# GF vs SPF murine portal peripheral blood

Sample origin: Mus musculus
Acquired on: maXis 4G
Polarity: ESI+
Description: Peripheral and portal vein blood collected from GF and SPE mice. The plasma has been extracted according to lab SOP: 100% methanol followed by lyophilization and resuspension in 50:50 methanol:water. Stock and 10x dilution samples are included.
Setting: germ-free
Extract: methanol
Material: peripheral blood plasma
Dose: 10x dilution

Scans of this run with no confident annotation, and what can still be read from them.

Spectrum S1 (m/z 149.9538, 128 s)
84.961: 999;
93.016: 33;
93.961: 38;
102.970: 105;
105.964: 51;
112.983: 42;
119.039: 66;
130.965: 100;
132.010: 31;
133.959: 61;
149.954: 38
Likely inorganic or metal-containing ion.

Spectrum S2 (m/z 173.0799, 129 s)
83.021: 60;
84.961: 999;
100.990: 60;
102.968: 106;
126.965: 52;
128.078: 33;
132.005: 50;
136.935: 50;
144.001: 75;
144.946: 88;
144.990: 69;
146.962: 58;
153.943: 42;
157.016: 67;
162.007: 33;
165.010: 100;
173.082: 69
Likely inorganic or metal-containing ion.

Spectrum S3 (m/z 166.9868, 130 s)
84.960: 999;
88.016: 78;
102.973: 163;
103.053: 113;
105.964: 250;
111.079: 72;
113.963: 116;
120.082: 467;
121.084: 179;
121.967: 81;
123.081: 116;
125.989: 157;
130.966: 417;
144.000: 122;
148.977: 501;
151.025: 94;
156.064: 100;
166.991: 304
Likely inorganic or metal-containing ion.

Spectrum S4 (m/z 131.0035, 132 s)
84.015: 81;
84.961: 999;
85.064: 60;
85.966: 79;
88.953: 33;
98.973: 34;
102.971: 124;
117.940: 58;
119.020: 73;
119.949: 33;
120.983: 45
Likely inorganic or metal-containing ion.

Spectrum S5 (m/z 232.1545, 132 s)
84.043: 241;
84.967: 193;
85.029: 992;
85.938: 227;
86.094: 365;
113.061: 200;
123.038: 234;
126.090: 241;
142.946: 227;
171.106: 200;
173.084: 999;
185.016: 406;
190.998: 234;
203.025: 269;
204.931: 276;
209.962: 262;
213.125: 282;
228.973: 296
No formula scored well. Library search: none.

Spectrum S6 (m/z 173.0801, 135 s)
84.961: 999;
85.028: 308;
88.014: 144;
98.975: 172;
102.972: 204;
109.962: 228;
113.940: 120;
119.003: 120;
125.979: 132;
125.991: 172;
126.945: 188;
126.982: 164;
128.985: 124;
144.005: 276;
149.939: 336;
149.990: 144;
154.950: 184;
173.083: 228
Likely inorganic or metal-containing ion. This scan alone may not settle the call.

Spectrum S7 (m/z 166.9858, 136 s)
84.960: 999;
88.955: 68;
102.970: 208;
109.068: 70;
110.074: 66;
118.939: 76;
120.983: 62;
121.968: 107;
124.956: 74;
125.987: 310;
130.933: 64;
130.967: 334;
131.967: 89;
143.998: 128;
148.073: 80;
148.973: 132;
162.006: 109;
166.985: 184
Likely inorganic or metal-containing ion.

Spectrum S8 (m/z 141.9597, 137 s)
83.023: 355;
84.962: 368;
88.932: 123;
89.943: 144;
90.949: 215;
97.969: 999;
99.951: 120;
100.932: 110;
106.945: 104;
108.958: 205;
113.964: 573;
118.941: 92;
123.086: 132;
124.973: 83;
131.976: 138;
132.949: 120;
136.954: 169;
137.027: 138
Likely inorganic or metal-containing ion. This scan alone may not settle the call.
